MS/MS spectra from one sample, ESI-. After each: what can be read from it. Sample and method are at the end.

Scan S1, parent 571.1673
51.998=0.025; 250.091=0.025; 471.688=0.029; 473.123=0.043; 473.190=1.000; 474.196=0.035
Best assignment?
Precursor loses H3PO4 to 473.190. Tentative formulas, best first: C29H33O8P2- (score 0.28, explains 83%).

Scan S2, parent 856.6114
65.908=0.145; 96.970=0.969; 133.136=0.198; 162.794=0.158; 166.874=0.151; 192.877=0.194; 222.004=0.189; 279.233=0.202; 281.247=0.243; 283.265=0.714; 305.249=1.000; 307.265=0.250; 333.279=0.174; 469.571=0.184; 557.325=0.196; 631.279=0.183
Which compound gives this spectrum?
Probably PC 38:3, C46H86NO8P, as [M+HCOO]-.

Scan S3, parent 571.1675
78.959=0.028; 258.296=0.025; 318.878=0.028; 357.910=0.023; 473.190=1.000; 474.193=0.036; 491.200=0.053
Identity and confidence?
Precursor loses H3PO4 to 473.190. Tentative formulas, best first: C19H32N4O14P- (score 0.12, explains 77%).

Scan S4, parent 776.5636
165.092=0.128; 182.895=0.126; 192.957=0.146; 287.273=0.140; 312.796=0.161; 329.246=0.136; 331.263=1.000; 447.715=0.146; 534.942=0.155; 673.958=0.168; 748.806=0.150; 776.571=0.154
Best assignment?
Tentative composition C45H79NO7P-.

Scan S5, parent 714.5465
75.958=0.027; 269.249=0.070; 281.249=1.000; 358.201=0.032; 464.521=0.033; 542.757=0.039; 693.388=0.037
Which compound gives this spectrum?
Tentative composition C40H77NO7P-.

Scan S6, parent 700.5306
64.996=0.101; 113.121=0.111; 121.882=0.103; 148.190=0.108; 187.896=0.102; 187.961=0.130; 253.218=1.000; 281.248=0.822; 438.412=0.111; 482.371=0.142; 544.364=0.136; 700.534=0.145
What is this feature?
Probably PE O-34:2, C39H76NO7P, as [M-H]-.

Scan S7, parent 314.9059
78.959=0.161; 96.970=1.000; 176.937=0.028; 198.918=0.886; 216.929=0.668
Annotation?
Likely inorganic or metal-containing ion.

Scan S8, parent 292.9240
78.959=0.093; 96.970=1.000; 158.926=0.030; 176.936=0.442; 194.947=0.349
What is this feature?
Likely inorganic or metal-containing ion.

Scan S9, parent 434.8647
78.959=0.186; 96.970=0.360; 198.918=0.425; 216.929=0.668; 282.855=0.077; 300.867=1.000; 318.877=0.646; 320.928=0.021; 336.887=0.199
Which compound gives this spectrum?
Likely inorganic or metal-containing ion.

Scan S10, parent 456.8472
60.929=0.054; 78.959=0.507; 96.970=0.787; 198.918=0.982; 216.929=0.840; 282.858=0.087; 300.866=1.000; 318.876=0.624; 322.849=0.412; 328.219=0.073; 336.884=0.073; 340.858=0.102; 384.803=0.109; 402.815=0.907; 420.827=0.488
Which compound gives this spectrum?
Likely inorganic or metal-containing ion.

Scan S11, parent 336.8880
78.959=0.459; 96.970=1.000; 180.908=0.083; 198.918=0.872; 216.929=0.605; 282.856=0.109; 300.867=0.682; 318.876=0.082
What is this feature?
Likely inorganic or metal-containing ion.

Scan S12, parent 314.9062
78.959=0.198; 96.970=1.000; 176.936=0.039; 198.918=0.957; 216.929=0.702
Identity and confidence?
Likely inorganic or metal-containing ion.

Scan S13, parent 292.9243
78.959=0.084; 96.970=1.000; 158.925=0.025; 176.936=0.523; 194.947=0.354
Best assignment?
Likely inorganic or metal-containing ion.

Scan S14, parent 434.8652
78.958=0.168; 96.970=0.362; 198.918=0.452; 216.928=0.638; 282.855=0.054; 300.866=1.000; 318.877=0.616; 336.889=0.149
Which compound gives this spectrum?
Likely inorganic or metal-containing ion.

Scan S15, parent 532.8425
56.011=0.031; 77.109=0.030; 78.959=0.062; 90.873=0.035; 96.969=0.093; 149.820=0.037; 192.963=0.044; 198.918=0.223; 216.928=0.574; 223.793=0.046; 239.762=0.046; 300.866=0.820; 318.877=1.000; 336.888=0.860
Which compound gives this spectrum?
Likely inorganic or metal-containing ion.

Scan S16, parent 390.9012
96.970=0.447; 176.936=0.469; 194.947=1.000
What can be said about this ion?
Likely inorganic or metal-containing ion.

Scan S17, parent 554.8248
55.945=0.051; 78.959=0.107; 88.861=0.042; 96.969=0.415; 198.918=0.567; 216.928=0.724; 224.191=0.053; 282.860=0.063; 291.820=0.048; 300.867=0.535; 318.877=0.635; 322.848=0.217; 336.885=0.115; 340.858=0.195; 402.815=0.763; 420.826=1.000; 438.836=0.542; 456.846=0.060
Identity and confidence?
Likely inorganic or metal-containing ion.

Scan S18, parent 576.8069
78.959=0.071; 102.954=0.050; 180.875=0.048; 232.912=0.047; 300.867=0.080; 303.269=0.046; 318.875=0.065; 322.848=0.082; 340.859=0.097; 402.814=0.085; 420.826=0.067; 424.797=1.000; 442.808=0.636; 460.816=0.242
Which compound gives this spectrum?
Likely inorganic or metal-containing ion.

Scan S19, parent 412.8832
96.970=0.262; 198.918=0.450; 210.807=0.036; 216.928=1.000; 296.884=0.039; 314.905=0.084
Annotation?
Likely inorganic or metal-containing ion.

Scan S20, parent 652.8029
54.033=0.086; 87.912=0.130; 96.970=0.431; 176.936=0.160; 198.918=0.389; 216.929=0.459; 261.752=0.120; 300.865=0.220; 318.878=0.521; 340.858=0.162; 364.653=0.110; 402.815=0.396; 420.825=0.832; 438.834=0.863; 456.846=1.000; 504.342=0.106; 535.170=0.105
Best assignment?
Likely inorganic or metal-containing ion.

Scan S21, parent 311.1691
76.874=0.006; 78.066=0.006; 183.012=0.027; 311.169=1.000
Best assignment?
Tentatively C11-LAS, CCCCCCC(CCCC)c1ccc(S(=O)(=O)O)cc1 or a related isomer (C17H28O3S, [M-H]-).
Chance of each structure for C17H28O3S [M-H]-: C11-LAS, CCCCCCC(CCCC)c1ccc(S(=O)(=O)O)cc1 23% | 4-undecan-3-ylbenzenesulfonic acid, CCCCCCCCC(CC)c1ccc(S(=O)(=O)O)cc1 4% | other 73%

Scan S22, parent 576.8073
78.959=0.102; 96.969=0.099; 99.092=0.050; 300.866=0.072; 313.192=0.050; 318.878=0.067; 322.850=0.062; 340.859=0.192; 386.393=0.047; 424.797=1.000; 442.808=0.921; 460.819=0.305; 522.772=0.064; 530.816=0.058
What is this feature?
Likely inorganic or metal-containing ion.

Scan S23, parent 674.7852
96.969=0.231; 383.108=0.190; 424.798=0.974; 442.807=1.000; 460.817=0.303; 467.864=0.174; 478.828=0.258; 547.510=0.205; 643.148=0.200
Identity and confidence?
Likely inorganic or metal-containing ion.

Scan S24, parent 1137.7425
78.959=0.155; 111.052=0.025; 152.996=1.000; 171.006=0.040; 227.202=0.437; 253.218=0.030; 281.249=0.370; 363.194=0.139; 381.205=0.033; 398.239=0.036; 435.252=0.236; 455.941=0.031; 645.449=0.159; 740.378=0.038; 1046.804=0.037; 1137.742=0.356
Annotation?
Likely formula C59H112O16P2 ([M-H]-, ion C59H111O16P2-). Class: Glycerophospholipids.

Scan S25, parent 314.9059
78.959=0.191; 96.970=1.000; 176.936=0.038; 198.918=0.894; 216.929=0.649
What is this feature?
Likely inorganic or metal-containing ion.

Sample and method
Organism or sample type: Homo sapiens
Acquired on: Thermo Q Exactive Orbitrap
Method: negative polarity, reversed-phase C18
Material: LNCaP AI cells
Strain: LNCaP AI
Extract: butanol-methanol (1:1)
Run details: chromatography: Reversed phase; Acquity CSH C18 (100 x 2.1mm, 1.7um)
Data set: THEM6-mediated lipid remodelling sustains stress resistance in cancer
